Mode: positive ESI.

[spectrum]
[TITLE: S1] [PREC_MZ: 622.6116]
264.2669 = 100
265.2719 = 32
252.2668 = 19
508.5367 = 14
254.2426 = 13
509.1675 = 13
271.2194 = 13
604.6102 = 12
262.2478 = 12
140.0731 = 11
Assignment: Likely formula C40H79NO3 ([M+H]+, ion C40H80NO3+). RT = 608 s

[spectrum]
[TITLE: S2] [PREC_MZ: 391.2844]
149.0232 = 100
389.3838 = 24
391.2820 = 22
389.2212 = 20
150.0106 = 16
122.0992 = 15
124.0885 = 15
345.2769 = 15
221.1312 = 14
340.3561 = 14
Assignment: Composition C24H39O4+; not identified further. Some main peaks are unassigned, so the spectrum may be mixed. RT = 594 s

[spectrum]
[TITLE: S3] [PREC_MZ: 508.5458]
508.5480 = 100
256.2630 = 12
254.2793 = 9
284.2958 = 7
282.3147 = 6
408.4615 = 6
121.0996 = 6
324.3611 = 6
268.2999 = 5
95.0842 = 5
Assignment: Best ion formula, uncertain: C34H70NO+. A better scan would help confirm this. RT = 585 s

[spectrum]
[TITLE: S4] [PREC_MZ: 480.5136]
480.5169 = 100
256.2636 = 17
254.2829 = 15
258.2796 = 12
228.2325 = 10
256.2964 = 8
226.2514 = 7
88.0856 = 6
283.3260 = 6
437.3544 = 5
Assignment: Best ion formula, uncertain: C32H66NO+. RT = 566 s

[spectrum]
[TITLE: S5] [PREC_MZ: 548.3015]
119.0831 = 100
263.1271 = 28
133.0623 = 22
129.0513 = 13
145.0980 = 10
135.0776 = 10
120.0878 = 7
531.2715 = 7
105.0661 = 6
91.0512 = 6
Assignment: Best ion formula, uncertain: C34H38N5O2+. Some main peaks are unassigned, so the spectrum may be mixed. RT = 523 s

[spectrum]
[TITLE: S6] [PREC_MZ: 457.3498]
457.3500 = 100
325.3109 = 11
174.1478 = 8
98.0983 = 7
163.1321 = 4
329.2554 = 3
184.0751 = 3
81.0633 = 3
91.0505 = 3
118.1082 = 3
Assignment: Small ions: 163.1321 C8H19O3+. RT = 510 s

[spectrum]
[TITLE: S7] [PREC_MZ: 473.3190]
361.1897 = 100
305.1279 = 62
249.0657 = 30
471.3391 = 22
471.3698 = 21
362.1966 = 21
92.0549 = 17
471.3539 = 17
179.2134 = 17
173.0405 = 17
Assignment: Composition C29H46O3P+; not identified further. A better scan would help confirm this. RT = 594 s

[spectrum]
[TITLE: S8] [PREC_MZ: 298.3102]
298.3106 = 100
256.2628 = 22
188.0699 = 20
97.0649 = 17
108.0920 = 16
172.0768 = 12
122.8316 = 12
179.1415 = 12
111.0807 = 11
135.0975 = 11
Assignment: Composition C19H40NO+; not identified further. RT = 568 s

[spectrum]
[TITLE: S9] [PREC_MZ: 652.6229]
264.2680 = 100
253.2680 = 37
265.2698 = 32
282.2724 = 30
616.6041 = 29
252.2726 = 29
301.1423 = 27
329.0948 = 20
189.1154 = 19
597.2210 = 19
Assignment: Best ion formula, uncertain: C41H82NO4+. RT = 564 s

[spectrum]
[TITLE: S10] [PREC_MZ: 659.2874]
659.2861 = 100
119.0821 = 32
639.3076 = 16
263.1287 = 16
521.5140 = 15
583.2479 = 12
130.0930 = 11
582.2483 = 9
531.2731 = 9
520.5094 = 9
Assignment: Unknown. RT = 522 s

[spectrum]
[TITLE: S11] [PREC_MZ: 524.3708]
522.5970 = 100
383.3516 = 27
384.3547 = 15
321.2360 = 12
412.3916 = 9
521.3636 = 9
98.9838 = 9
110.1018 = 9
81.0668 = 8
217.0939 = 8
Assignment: Best ion formula, uncertain: C26H55NO7P+. Some main peaks are unassigned, so the spectrum may be mixed. RT = 509 s

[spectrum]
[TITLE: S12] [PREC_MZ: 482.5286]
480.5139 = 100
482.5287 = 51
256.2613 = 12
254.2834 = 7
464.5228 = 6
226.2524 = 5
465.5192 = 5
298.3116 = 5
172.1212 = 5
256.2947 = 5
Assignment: Best ion formula, uncertain: C32H68NO+. A better scan would help confirm this. RT = 554 s

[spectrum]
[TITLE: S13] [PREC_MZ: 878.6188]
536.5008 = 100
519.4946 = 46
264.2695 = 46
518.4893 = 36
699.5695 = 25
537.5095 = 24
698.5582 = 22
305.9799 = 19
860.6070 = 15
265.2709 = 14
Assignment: Neutral losses: H2O to 860.6070, C6H12O6 to 698.5582. RT = 615 s

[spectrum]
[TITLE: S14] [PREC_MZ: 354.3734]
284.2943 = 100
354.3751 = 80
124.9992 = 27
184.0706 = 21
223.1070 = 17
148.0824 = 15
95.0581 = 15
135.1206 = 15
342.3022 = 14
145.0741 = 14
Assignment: Best ion formula, uncertain: C23H48NO+. Some main peaks are unassigned, so the spectrum may be mixed. RT = 619 s

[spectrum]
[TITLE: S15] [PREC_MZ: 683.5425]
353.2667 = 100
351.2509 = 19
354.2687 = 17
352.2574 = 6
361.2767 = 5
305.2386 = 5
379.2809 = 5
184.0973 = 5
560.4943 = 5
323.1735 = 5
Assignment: Best ion formula, uncertain: C38H76NaO8+. A better scan would help confirm this. RT = 512 s.
Fragment ions: m/z 379.2809 C21H40NaO4+

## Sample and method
Study organism: Pseudomonas aeruginosa group
MS platform: maXis
Sample: material: sputum culture in artificial CF medium; setting: pH 7.5; health: cystic fibrosis
Data set: WinCF pH Experiments
